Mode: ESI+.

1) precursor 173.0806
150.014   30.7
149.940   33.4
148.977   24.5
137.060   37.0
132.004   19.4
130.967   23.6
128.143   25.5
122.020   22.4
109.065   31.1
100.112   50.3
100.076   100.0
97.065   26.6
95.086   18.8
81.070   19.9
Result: Losses from the precursor: 2 H2O to 137.060, CH2O2 + H2O to 109.065. By mass alone: 109.065 C7H9O+, 100.076 C5H10NO+, 97.065 C6H9O+, 95.086 C7H11+, 81.070 C6H9+. Elutes at 1.0 min.

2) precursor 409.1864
379.831   6.6
339.083   6.0
263.103   5.5 "C13H15N2O4+ loss of C9H10N2"
255.919   5.6
237.912   5.4
235.108   26.2 "C12H15N2O3+ loss of C10H10N2O"
205.098   35.9 "C11H13N2O2+"
189.074   9.3
188.071   100.0 "C11H10NO2+"
175.087   6.3 "C10H11N2O+"
146.060   22.8 "C9H8NO+"
140.000   6.8
120.081   16.7 "C8H10N+"
112.051   7.2 "C4H6N3O+"
Result: C22H25N4O4+; most likely C22H24N4O4 as [M+H]+. No structure assigned. Elutes at 1.0 min.
Structure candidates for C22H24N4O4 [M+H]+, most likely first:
0.33 NCC(=O)NC(Cc1ccccc1)C(=O)NC(Cc1c[nH]c2ccccc12)C(=O)O
0.09 NC(Cc1ccccc1)C(=O)NCC(=O)NC(Cc1c[nH]c2ccccc12)C(=O)O
0.58 something else

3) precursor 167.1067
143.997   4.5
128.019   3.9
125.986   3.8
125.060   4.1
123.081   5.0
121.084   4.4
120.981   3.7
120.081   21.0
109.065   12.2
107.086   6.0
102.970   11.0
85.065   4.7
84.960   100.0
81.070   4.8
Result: By mass alone: 123.081 C8H11O+, 120.081 C8H10N+, 109.065 C7H9O+, 107.086 C8H11+. Possible markers: 120.081 (phenylalanine immonium). Elutes at 1.0 min.

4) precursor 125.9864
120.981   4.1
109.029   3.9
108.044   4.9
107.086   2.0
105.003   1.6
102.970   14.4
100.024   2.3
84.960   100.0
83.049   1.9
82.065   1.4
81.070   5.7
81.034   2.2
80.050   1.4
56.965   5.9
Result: Probably not a sample metabolite as such: calcium adduct ion, CaC3H4NO2+. Elutes at 1.1 min.

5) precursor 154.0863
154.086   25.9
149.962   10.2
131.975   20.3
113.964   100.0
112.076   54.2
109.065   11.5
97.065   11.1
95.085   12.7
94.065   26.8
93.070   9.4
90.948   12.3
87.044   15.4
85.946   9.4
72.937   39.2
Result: Best ion formula, uncertain: C8H12NO2+. Elutes at 1.1 min.

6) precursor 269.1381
253.128   50.5
235.118   14.8
207.122   33.6
207.102   17.4 "C12H15O3+ loss of C2H6O2"
147.081   14.0 "C10H11O+ loss of C4H10O4"
137.060   23.8 "C8H9O2+ loss of C6H12O3"
133.086   53.6 "C6H13O3+ loss of C8H8O2"
131.071   30.3 "C6H11O3+ loss of C8H10O2"
121.086   21.8 "C5H13O3+ loss of C9H8O2"
109.065   17.5 "C7H9O+ loss of C7H12O4"
103.039   100.0 "C4H7O3+ loss of C10H14O2"
89.060   49.3 "C4H9O2+ loss of C10H12O3"
87.044   26.2 "C4H7O2+ loss of C10H14O3"
81.070   15.8 "C6H9+ loss of C8H12O5"
Result: C14H21O5+; most likely C14H20O5 as [M+H]+. No structure assigned. This scan alone may not settle the call. Elutes at 1.1 min.

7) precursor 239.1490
216.951   7.7
195.123   9.4 "C8H19O5+ loss of C2H4O"
151.097   5.8 "C6H15O4+ loss of C4H8O2"
144.066   5.9
137.060   6.4 "C8H9O2+ loss of C2H14O4"
137.024   9.5
133.086   34.2 "C6H13O3+ loss of C4H10O3"
127.151   5.9
107.049   6.7 "C7H7O+ loss of C3H16O5"
105.034   7.4 "C7H5O+ loss of C3H18O5"
89.060   100.0 "C4H9O2+ loss of C6H14O4"
86.096   7.2
84.081   9.0
84.044   7.0
Result: [M+H]+ of C10H22O6; best candidate, uncertain: pentaethylene glycol, OCCOCCOCCOCCOCCO. Elutes at 1.1 min.
Structure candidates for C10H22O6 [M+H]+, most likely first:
0.57 pentaethylene glycol, OCCOCCOCCOCCOCCO
0.43 something else

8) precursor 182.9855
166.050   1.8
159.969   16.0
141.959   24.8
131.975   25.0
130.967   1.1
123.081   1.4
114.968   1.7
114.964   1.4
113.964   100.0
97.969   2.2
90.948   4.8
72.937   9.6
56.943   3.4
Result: Reads as inorganic or metal-containing ion. Elutes at 1.1 min.

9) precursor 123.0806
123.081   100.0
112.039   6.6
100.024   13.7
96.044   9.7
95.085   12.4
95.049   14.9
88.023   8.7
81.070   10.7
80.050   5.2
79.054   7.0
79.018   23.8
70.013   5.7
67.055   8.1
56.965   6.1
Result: Composition C8H11O+; not identified further. Possibly formed in the source. Elutes at 1.1 min.

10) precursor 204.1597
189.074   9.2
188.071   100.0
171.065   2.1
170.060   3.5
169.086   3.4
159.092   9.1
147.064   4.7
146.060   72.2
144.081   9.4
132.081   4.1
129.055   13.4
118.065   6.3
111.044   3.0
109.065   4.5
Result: Composition C10H22NO3+; not identified further. This scan alone may not settle the call. Some main peaks are unassigned, so the spectrum may be mixed. Elutes at 1.2 min.

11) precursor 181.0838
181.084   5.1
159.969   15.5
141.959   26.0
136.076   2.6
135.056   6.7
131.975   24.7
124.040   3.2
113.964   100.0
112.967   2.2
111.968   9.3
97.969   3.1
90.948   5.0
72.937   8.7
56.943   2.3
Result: Composition C8H14NaO3+; not identified further. Another ion of the same compound would help confirm this. Some main peaks are unassigned, so the spectrum may be mixed. Elutes at 1.2 min.

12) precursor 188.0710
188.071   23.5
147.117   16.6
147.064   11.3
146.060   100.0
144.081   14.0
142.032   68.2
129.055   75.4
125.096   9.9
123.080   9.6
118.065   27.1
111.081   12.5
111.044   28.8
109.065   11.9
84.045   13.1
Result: Best ion formula, uncertain: C11H10NO2+. Elutes at 1.2 min.

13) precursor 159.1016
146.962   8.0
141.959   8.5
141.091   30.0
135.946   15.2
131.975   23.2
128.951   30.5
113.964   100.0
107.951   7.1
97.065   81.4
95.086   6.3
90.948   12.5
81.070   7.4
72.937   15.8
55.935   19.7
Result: C8H15O3+; most likely C8H14O3 as [M+H]+. No structure assigned. Some main peaks are unassigned, so the spectrum may be mixed. Elutes at 1.2 min.

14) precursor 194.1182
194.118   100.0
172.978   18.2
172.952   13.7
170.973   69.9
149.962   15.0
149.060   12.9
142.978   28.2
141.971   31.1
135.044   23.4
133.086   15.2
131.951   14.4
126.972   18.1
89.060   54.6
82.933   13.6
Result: Best ion formula, uncertain: C11H16NO2+. This scan alone may not settle the call. Some main peaks are unassigned, so the spectrum may be mixed. Elutes at 1.2 min.

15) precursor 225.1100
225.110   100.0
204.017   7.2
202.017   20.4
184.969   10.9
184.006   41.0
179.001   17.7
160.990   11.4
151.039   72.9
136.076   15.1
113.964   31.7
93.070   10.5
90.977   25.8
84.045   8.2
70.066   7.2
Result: Best ion formula, uncertain: C10H18NaO4+. This scan alone may not settle the call. Some main peaks are unassigned, so the spectrum may be mixed. Elutes at 1.2 min.
